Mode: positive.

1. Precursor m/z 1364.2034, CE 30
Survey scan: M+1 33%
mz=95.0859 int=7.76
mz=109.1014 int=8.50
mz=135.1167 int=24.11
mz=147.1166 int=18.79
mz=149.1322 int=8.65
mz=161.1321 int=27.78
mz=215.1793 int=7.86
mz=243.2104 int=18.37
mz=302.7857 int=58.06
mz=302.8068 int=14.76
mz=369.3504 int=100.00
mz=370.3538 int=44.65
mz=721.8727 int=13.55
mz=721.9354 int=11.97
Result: No formula scored well. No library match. Retention 1255 s.

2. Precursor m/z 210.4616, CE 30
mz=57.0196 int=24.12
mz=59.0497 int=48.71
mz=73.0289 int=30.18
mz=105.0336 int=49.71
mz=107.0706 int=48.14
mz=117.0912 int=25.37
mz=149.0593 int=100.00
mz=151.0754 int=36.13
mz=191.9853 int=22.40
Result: No formula scored well. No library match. The spectrum may be mixed. Retention 1262 s.

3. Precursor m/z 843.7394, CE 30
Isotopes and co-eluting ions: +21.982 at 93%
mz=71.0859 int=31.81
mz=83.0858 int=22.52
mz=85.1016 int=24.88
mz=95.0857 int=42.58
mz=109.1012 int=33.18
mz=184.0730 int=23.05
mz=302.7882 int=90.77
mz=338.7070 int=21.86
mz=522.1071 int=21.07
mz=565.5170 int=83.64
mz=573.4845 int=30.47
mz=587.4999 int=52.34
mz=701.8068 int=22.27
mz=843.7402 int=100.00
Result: Ion formula C52H100NaO6+; adduct and structure open. Likely class: Glycerolipids. This ion alone may not settle the call. Confidence 0.93. Retention 1261 s.
Fragment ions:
  71.0859: C5H11+
  83.0858: C6H11+
  85.1016: C6H13+
  95.0857: C7H11+
  109.1012: C8H13+
  184.0730: C9H12O4+•
  565.5170: C34H70NaO4+
  843.7402: C52H100NaO6+ precursor

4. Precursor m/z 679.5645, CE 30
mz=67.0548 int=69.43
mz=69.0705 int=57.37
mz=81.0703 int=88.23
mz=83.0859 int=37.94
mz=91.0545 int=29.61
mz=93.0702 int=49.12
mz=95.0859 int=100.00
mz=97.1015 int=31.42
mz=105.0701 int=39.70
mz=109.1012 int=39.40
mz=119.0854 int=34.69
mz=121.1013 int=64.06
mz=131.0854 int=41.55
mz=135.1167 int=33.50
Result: C45H75O4+; most likely C45H76O5 as [M+H-H2O]+. No structure assigned. Confidence 0.77. Retention 1260 s.
Fragment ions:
  67.0548: C5H7+
  69.0705: C5H9+
  81.0703: C6H9+
  83.0859: C6H11+
  91.0545: C7H7+
  93.0702: C7H9+
  95.0859: C7H11+
  97.1015: C7H13+
  105.0701: C8H9+
  109.1012: C8H13+
  119.0854: C9H11+
  121.1013: C9H13+
  131.0854: C10H11+
  135.1167: C10H15+

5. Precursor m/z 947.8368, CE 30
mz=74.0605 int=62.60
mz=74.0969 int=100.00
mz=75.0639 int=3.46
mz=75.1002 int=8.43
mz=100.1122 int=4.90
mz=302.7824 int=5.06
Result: No formula scored well. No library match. The spectrum may be mixed. Retention 1259 s.

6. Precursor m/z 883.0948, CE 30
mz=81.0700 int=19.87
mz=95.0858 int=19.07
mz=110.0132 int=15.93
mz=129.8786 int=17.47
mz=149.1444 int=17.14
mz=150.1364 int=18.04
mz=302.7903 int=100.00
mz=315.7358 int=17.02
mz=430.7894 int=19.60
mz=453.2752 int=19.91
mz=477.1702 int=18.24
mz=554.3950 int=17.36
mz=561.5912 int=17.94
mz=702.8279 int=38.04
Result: No formula scored well. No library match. Retention 1256 s.

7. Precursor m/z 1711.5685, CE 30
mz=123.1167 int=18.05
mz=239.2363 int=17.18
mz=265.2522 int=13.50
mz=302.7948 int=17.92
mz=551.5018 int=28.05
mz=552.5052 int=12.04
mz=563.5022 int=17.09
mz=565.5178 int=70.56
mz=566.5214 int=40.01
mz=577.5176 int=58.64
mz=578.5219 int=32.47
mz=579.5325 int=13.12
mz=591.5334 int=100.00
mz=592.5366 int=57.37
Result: Ion formula C108H208NO12+; adduct and structure open. This ion alone may not settle the call. Much of the strong signal is not assigned to this ion. Retention 1260 s.

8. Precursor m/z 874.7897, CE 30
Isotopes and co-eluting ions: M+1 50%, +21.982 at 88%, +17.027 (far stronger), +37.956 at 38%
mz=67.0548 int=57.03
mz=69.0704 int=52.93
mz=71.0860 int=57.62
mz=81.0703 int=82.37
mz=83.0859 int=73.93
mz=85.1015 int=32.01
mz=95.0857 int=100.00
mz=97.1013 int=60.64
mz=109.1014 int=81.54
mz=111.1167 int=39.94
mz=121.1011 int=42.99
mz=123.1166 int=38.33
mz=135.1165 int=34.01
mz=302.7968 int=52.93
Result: No formula scored well. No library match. Retention 1257 s.

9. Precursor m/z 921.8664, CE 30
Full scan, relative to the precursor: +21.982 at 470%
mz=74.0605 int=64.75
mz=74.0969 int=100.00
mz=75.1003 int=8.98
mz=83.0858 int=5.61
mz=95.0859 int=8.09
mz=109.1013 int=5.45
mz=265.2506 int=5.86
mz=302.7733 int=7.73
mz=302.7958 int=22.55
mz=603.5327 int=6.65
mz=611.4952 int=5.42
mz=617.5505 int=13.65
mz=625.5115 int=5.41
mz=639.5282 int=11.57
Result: No formula scored well. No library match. Retention 1258 s.

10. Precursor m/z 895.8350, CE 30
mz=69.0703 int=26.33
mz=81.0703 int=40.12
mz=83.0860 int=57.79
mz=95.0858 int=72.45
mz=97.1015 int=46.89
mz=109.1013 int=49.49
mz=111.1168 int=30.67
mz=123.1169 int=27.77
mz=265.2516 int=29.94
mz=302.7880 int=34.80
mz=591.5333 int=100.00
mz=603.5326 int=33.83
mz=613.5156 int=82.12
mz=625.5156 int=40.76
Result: No formula scored well. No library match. The spectrum may be mixed. Retention 1259 s.

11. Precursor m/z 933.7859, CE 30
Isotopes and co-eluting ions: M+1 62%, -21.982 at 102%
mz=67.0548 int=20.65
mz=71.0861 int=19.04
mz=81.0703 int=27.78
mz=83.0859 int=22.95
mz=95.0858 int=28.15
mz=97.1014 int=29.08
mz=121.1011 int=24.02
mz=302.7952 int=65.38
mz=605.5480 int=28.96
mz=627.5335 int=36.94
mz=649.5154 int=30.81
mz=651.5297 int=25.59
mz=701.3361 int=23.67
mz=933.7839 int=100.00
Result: No formula scored well. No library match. Retention 1263 s.

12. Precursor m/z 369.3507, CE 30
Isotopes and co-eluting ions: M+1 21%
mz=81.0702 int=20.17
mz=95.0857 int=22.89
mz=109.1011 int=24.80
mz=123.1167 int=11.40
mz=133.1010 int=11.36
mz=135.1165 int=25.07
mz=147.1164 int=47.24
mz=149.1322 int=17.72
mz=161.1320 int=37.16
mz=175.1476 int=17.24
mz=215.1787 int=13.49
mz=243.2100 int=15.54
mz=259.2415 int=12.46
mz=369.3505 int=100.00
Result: Tentatively 5-beta-cholestan-3-beta,6-beta-diol, CC(C)CCCC(C)C1CCC2C3CC(O)C4CC(O)CCC4(C)C3CCC12C or a related isomer (C27H48O2, [M+H-2H2O]+). Likely class: Steroids and steroid derivatives. Confidence 0.68. Retention 1262 s.
Fragment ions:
  81.0702: C6H9+
  95.0857: C7H11+
  109.1011: C8H13+
  123.1167: C9H15+
  133.1010: C10H13+
  135.1165: C10H15+
  147.1164: C11H15+
  149.1322: C11H17+
  161.1320: C12H17+
  175.1476: C13H19+
  369.3505: C27H45+ precursor
Chance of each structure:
  30% Cholesterol, CC(C)CCCC(C)C1CCC2C3CC=C4CC(O)CCC4(C)C3CCC12C as [M+H-H2O]+
  5% 5-beta-cholestan-3-beta,6-beta-diol, CC(C)CCCC(C)C1CCC2C3CC(O)C4CC(O)CCC4(C)C3CCC12C as [M+H-2H2O]+
  65% none of these

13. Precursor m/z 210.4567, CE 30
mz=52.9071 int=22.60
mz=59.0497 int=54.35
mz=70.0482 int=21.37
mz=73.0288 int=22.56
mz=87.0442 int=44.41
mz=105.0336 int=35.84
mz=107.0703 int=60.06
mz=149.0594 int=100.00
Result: No formula scored well. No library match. The spectrum may be mixed. Retention 1262 s.

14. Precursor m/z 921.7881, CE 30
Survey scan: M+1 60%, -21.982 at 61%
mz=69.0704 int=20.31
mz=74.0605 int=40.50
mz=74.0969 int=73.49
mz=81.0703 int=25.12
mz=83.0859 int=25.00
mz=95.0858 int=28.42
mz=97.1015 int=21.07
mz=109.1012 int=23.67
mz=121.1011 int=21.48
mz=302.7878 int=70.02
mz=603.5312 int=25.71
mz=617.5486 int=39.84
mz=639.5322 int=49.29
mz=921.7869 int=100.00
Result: No formula scored well. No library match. Retention 1254 s.

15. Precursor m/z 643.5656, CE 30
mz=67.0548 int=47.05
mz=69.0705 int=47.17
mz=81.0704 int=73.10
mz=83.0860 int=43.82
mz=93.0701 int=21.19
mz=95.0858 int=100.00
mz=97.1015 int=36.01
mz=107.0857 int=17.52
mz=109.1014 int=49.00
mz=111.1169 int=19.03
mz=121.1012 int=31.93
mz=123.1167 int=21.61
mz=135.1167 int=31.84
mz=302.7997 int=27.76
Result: Tentative formulas, best first: C42H75O4+, score 0.85. Top candidate: [M+H]+ of C42H74O4. If C42H75O4+: main product ions: 135.1167 C10H15+, 123.1167 C9H15+, 121.1012 C9H13+, 111.1169 C8H15+, 109.1014 C8H13+, 107.0857 C8H11+, 97.1015 C7H13+, 95.0858 C7H11+, 93.0701 C7H9+, 83.0860 C6H11+, 81.0704 C6H9+, 69.0705 C5H9+, 67.0548 C5H7+. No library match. Retention 1258 s.

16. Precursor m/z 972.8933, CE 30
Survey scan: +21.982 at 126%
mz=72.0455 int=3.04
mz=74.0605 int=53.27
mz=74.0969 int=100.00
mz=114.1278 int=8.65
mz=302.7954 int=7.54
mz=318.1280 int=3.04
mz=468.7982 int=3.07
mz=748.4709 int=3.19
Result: Tentative composition C62H118NO6+. Confidence 0.74. Retention 1254 s.

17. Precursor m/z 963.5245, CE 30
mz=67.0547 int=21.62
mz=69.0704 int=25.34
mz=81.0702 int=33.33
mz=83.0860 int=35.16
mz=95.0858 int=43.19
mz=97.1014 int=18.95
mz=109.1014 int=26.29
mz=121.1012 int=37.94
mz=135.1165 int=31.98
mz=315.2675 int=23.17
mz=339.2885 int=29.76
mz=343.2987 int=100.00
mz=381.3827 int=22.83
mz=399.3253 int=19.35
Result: No formula scored well. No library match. The spectrum may be mixed. Retention 1256 s.

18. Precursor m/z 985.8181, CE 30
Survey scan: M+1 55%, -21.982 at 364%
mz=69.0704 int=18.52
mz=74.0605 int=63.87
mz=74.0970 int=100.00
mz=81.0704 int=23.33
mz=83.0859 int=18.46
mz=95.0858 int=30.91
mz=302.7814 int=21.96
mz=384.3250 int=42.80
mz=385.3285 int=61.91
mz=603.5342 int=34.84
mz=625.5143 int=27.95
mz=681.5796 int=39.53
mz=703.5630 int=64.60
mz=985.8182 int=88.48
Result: Ion formula C63H110NaO6+; adduct and structure open. Likely class: Glycerolipids. This ion alone may not settle the call. Confidence 0.98. Retention 1254 s.
Fragment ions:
  69.0704: C5H9+
  81.0704: C6H9+
  83.0859: C6H11+
  95.0858: C7H11+
  603.5342: C37H72NaO4+
  681.5796: C43H78NaO4+
  703.5630: C45H76NaO4+
  985.8182: C63H110NaO6+ precursor

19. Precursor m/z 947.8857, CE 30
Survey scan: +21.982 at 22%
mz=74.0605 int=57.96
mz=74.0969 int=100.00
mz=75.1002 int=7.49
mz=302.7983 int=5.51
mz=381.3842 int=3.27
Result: No formula scored well. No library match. Retention 1257 s.

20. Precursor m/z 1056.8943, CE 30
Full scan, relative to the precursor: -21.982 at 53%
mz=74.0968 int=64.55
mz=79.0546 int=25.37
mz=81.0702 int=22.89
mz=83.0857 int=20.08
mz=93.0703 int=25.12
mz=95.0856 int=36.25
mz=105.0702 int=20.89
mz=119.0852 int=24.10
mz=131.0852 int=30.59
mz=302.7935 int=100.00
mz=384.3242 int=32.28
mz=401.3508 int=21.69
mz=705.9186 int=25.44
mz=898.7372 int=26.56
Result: Tentative composition C69H118NO6+. Confidence 0.60. Retention 1259 s.
Fragment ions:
  79.0546: C6H7+
  81.0702: C6H9+
  83.0857: C6H11+
  93.0703: C7H9+
  95.0856: C7H11+
  105.0702: C8H9+
  119.0852: C9H11+
  131.0852: C10H11+

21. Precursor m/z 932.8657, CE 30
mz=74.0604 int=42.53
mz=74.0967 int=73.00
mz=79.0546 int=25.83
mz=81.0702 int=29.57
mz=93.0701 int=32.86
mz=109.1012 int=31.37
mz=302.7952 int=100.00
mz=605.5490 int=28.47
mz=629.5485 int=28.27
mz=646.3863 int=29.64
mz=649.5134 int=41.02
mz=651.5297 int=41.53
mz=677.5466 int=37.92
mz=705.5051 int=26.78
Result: No formula scored well. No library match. Retention 1256 s.

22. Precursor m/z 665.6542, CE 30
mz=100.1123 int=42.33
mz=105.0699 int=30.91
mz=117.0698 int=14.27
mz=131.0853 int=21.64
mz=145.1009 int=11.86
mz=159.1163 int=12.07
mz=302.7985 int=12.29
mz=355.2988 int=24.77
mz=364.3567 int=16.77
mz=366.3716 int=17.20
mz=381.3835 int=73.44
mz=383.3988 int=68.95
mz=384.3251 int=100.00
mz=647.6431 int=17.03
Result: C42H85N2O3+; most likely C42H84N2O3 as [M+H]+. No structure assigned. The spectrum may be mixed. Retention 1261 s.

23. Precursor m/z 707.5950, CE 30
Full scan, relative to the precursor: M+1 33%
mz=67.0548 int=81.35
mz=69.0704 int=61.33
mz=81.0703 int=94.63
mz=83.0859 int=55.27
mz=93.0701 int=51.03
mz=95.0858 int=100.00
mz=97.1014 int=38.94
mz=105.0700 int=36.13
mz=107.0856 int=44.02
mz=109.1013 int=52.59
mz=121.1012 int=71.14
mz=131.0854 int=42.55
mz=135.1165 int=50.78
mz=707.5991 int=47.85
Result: Tentative formulas, best first: C47H79O4+, score 0.28. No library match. Retention 1259 s.

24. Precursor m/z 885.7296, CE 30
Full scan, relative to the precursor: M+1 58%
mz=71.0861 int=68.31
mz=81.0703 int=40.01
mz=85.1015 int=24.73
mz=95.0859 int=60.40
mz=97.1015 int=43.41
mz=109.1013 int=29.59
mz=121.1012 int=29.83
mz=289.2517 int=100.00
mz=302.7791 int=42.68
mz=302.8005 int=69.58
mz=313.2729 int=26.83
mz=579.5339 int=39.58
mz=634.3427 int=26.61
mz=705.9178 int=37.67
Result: Ion formula C54H102KO6+; adduct and structure open. This ion alone may not settle the call. Retention 1259 s.

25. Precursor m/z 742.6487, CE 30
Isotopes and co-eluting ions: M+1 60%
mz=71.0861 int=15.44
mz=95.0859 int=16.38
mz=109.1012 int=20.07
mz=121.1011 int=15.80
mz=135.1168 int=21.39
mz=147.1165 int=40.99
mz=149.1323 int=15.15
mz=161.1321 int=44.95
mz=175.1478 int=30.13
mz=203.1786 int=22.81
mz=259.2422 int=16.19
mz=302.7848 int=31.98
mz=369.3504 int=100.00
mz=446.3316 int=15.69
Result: Tentative composition C51H84NO2+. Likely class: Steroids and steroid derivatives. Confidence 0.86. Retention 1263 s.
Fragment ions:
  71.0861: C5H11+
  95.0859: C7H11+
  109.1012: C8H13+
  121.1011: C9H13+
  135.1168: C10H15+
  147.1165: C11H15+
  149.1323: C11H17+
  161.1321: C12H17+
  175.1478: C13H19+
  259.2422: C19H31+

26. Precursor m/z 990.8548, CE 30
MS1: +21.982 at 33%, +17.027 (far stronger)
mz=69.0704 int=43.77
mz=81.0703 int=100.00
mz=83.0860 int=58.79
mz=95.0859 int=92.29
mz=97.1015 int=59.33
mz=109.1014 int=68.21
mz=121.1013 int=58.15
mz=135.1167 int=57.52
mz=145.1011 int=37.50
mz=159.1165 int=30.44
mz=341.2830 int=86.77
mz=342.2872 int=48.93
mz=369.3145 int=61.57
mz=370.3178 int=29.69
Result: No formula scored well. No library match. Retention 1260 s.

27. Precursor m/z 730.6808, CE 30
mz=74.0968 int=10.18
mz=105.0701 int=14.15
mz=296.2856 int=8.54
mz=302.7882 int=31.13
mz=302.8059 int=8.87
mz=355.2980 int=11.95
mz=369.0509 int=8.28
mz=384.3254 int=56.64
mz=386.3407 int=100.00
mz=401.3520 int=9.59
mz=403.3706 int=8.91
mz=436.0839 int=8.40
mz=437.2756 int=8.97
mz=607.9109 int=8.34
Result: No formula scored well. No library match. Retention 1261 s.

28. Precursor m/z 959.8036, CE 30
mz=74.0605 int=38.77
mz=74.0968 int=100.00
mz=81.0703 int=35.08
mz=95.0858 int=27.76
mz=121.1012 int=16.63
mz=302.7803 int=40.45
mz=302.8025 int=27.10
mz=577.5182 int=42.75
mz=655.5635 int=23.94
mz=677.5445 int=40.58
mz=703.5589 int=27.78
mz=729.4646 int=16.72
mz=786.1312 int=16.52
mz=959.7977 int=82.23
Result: No formula scored well. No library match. The spectrum may be mixed. Retention 1256 s.

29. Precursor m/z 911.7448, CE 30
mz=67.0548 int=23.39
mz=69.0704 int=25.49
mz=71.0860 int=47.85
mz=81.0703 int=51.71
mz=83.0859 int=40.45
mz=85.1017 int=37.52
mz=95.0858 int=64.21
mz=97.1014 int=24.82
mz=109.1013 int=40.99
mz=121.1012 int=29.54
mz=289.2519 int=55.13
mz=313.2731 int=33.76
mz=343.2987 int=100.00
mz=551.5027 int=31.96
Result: Ion formula C56H104KO6+; adduct and structure open. Likely class: Glycerolipids. This ion alone may not settle the call. Confidence 0.97. The spectrum may be mixed. Retention 1257 s.
Fragment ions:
  67.0548: C5H7+
  69.0704: C5H9+
  71.0860: C5H11+
  81.0703: C6H9+
  83.0859: C6H11+
  85.1017: C6H13+
  95.0858: C7H11+
  97.1014: C7H13+
  109.1013: C8H13+
  121.1012: C9H13+

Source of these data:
Mass spectrometer: Thermo Q Exactive HF-X Orbitrap
Study design: Hep3B liver cells expressing wild type or I148M mutant PNPLA3 were grown with or without oleic acid to study effects on the cellular lipidome. The design crosses genotype with oleic acid supplementation, with three biological replicates and technical injections each.
Sample: run type: pooled QC; method: data-dependent MS2, positive mode; chromatography: Reversed phase; Thermo Accucore C30 (150 x 2.1mm,2.6um); material: Hep3B Cells
Dataset: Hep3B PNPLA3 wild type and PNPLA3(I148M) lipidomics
